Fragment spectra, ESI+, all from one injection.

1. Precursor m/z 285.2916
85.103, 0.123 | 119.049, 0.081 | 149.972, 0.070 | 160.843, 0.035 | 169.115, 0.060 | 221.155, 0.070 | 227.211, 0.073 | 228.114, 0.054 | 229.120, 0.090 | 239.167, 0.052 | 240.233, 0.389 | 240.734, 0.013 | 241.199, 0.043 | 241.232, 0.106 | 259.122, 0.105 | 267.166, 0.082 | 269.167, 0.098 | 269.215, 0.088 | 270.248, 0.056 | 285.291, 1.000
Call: Tentative composition C17H37N2O+. A better scan would help confirm this. Retention 285 s.

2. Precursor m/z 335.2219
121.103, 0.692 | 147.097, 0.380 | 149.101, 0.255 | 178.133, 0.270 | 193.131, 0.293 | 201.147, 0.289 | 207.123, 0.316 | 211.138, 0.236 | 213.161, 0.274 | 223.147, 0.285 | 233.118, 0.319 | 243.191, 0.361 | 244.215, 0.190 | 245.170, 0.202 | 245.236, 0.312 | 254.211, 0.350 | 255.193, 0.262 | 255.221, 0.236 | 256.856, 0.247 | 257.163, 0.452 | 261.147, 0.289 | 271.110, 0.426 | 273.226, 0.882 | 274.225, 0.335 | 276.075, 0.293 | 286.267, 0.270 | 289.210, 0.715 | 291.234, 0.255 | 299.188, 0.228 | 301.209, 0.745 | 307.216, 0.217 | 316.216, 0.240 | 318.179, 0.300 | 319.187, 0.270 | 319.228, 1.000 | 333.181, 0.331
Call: Tentative composition C20H31O4+. Retention 286 s.

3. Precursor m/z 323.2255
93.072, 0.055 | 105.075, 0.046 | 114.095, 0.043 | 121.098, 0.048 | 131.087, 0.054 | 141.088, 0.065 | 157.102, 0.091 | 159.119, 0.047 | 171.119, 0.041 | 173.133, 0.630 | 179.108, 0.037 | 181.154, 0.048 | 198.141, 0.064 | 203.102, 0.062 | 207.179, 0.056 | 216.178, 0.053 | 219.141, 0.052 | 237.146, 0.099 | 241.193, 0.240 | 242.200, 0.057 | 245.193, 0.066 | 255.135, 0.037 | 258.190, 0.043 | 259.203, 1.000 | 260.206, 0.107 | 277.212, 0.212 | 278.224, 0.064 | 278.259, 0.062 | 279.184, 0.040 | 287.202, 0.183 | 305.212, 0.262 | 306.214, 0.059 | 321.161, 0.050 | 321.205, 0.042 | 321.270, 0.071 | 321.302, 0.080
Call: Tentative composition C19H31O4+. Confidence 0.79. Retention 286 s.
Annotated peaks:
131.087 C10H11+
157.102 C12H13+
173.133 C13H17+
237.146 C14H21O3+ (C5H10O lost)
241.193 C18H25+ (CH6O4 lost)
259.203 C18H27O+ (CH2O2 + H2O lost)
287.202 C19H27O2+ (2 H2O lost)
305.212 C19H29O3+ (H2O lost)

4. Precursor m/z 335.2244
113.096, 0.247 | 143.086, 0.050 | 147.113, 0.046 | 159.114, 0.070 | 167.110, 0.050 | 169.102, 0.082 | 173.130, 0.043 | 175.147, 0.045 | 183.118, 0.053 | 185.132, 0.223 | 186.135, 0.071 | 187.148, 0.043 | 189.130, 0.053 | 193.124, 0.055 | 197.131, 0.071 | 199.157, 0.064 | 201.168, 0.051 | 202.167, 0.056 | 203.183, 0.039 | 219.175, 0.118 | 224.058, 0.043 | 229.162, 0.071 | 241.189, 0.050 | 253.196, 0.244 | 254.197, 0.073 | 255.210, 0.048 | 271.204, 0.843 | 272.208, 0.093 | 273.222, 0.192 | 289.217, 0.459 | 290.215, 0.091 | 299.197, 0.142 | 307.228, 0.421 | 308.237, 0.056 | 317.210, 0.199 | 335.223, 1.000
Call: C20H31O4+; most likely C20H30O4 as [M+H]+. No structure assigned. Confidence 0.75. Retention 292 s.
Annotated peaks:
113.096 C7H13O+
143.086 C11H11+
169.102 C13H13+
173.130 C13H17+
175.147 C13H19+
183.118 C14H15+
185.132 C14H17+
187.148 C14H19+
193.124 C12H17O2+
219.175 C15H23O+
253.196 C19H25+ (CH6O4 lost)
255.210 C19H27+ (CH4O4 lost)
271.204 C19H27O+ (CH2O2 + H2O lost)
273.222 C19H29O+ (CH2O3 lost)
289.217 C19H29O2+ (CH2O2 lost)
299.197 C20H27O2+ (2 H2O lost)
307.228 C19H31O3+ (CO lost)
317.210 C20H29O3+ (H2O lost)
335.223 C20H31O4+ (precursor)
Candidates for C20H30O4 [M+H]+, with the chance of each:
CC(C)C12CCC3(CCC4C(C)(C(=O)O)CCCC4(C)C3=O)C1O2 (0.06)
CC(C)C(=O)CCC1C(C=O)=CCC2C(C)(C(=O)O)CCCC12C (0.04)
none of these (0.90)

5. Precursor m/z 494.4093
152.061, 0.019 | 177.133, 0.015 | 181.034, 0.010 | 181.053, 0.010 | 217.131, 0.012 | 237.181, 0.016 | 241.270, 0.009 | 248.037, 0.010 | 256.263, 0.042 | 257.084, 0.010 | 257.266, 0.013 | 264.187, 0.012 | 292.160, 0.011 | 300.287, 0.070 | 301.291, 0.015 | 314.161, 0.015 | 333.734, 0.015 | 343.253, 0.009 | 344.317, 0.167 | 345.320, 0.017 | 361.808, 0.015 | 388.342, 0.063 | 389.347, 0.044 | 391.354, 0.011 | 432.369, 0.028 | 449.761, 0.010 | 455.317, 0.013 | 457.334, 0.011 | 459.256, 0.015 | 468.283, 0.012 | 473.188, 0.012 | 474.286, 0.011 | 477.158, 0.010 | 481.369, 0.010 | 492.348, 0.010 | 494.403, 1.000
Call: C26H56NO7+; most likely C26H55NO7 as [M+H]+. No structure assigned. A better scan would help confirm this. Confidence 0.72. Retention 293 s.
Annotated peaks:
181.034 C5H9O7+
256.263 C16H34NO+
300.287 C18H38NO2+
344.317 C20H42NO3+
388.342 C22H46NO4+
432.369 C24H50NO5+ (C2H6O2 lost)
494.403 C26H56NO7+ (precursor)

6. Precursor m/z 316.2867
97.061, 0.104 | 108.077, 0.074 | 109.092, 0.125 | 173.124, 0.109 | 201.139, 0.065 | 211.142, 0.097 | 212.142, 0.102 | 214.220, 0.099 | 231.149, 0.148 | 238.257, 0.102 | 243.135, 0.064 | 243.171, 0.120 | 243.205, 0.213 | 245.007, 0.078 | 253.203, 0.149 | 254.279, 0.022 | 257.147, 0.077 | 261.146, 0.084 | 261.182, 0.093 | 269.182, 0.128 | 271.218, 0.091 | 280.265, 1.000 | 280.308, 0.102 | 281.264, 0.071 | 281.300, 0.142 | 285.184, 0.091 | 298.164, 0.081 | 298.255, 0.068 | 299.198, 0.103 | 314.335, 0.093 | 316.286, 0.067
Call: Tentative composition C18H38NO3+. A better scan would help confirm this. Some main peaks are unassigned, so the spectrum may be mixed. Retention 294 s.

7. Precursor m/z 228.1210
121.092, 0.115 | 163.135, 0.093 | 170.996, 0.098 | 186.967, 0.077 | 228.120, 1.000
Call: The ion is C9H19NNaO4+. This ion alone may not settle the call. Retention 294 s.

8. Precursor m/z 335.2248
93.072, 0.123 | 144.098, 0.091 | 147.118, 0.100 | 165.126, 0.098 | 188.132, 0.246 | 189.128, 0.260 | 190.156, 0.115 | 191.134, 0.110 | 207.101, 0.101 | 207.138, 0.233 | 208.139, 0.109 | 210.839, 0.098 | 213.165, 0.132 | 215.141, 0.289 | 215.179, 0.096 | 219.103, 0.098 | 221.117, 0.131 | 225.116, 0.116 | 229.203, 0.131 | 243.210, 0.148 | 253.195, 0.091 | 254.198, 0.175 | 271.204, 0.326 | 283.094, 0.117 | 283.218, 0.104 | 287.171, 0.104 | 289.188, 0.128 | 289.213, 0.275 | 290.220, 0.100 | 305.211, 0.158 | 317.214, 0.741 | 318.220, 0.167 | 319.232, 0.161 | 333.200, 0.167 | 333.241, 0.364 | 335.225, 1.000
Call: Tentative composition C20H31O4+. Confidence 0.57. Retention 295 s.
Annotated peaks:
147.118 C11H15+
165.126 C11H17O+
189.128 C13H17O+
207.101 C12H15O3+
207.138 C13H19O2+
213.165 C16H21+
215.141 C15H19O+
215.179 C16H23+
219.103 C13H15O3+
221.117 C13H17O3+
243.210 C18H27+ (C2H4O4 lost)
253.195 C19H25+ (CH6O4 lost)
271.204 C19H27O+ (CH2O2 + H2O lost)
289.213 C19H29O2+ (CH2O2 lost)
305.211 C19H29O3+ (CH2O lost)
317.214 C20H29O3+ (H2O lost)
335.225 C20H31O4+ (precursor)

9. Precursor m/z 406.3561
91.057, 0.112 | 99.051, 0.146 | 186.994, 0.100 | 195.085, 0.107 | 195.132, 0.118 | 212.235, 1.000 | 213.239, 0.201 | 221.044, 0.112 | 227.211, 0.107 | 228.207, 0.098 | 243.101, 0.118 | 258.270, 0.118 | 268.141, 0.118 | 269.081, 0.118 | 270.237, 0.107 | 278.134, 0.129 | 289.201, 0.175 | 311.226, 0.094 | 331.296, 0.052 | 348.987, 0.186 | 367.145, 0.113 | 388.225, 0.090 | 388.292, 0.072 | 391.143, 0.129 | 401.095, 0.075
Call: Tentative composition C22H48NO5+. A better scan would help confirm this. Retention 299 s.

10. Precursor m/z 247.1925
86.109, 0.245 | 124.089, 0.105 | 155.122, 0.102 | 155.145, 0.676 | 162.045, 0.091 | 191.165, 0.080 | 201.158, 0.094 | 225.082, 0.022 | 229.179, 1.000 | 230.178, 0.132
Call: Tentatively the lipid MG 10:0 (C13H26O4, [M+H]+). A better scan would help confirm this. Confidence 0.56. Retention 300 s.
Annotated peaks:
191.165 C10H23O3+ (C3H4O lost)
229.179 C13H25O3+ (H2O lost)

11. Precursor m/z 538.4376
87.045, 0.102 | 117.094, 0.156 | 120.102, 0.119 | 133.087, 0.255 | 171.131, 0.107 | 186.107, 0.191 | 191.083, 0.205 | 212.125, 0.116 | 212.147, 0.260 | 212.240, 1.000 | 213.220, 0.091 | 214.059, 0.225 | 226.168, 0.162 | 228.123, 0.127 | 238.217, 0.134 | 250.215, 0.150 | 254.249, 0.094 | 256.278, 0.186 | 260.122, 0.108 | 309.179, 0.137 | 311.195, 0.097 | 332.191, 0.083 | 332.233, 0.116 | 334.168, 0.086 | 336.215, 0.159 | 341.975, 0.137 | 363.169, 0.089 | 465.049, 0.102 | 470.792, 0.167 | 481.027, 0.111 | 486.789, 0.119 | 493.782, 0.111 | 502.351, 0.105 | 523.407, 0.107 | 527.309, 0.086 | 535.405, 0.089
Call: Tentative composition C28H60NO8+. A better scan would help confirm this. Retention 301 s.

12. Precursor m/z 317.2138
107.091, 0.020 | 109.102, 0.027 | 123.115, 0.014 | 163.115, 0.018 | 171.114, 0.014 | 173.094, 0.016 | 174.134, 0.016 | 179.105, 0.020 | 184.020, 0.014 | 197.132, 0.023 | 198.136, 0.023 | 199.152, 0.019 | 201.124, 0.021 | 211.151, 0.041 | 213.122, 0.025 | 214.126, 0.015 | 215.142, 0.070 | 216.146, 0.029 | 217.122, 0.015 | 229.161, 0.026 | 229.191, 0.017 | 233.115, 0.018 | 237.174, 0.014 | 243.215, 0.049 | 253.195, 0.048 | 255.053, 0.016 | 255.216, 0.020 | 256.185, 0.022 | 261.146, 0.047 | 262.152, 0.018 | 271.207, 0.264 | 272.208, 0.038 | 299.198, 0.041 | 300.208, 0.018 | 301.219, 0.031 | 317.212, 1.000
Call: C20H29O3+; most likely C20H28O3 as [M+H]+. No structure assigned. Confidence 0.78. Retention 303 s.
Annotated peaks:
109.102 C8H13+
179.105 C11H15O2+
197.132 C15H17+
215.142 C15H19O+
217.122 C14H17O2+
229.161 C16H21O+ (C4H8O2 lost)
233.115 C14H17O3+ (C6H12 lost)
253.195 C19H25+ (CH2O2 + H2O lost)
261.146 C16H21O3+ (C4H8 lost)
271.207 C19H27O+ (CH2O2 lost)
299.198 C20H27O2+ (H2O lost)
317.212 C20H29O3+ (precursor)

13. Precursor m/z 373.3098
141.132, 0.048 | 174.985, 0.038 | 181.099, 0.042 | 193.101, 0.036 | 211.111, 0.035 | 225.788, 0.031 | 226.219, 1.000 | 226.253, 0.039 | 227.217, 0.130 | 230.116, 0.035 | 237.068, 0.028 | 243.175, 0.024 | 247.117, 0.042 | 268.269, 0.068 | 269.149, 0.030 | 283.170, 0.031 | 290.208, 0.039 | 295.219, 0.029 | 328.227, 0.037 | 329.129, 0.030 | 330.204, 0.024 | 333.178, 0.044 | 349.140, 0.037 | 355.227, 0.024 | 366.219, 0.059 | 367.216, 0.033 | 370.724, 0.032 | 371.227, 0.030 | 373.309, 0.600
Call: C20H41N2O4+; most likely C20H40N2O4 as [M+H]+. No structure assigned. A better scan would help confirm this. Confidence 0.74. Retention 305 s.
Annotated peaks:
226.219 C14H28NO+
373.309 C20H41N2O4+ (precursor)
Candidates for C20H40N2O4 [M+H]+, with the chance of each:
CCCCCCCCCCCC(=O)NCCN(CCO)CCC(=O)OC (0.26)
CCCCCCCCCCCC(=O)NCCN(CCO)CCOC(C)=O (in silico) (0.03)
CCCCCCCCCCCC(=O)NCCN(CCO)CCCC(=O)O (0.03)
none of these (0.68)

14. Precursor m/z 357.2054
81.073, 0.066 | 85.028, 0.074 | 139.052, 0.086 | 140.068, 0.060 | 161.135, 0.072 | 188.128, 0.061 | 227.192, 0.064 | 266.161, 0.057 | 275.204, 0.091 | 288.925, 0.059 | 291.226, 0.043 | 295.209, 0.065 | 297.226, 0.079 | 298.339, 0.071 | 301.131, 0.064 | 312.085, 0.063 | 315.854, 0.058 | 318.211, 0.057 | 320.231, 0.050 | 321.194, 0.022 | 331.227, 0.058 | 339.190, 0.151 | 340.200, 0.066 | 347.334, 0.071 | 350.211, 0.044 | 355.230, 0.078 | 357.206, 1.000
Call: Tentative composition C20H30NaO4+. A better scan would help confirm this. Retention 306 s.

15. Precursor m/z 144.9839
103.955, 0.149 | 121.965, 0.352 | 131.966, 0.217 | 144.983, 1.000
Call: Likely chromium adduct ion: CrC2H7NO3+. Confidence 0.86. Retention 308 s.

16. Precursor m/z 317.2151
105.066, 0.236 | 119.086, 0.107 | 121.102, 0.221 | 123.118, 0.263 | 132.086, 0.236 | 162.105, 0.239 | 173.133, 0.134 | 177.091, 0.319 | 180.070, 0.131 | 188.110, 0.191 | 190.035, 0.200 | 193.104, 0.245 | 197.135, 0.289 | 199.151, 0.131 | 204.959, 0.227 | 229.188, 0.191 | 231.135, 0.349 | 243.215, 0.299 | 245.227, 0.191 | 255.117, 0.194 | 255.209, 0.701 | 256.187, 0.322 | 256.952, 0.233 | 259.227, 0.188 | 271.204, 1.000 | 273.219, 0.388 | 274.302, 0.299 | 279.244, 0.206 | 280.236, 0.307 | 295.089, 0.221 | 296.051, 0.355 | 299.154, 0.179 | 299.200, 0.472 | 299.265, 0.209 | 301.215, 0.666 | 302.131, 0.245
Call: Mass differences fit C2H2O3 to 243.215. By mass alone: 123.118 C9H15+, 121.102 C9H13+. No formula scored well. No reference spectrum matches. Retention 313 s.

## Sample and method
Sample origin: Homo sapiens
Instrument: maXis
Preparation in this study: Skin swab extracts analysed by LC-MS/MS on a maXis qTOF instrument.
Material: skin swab extract
Title: skin swabs
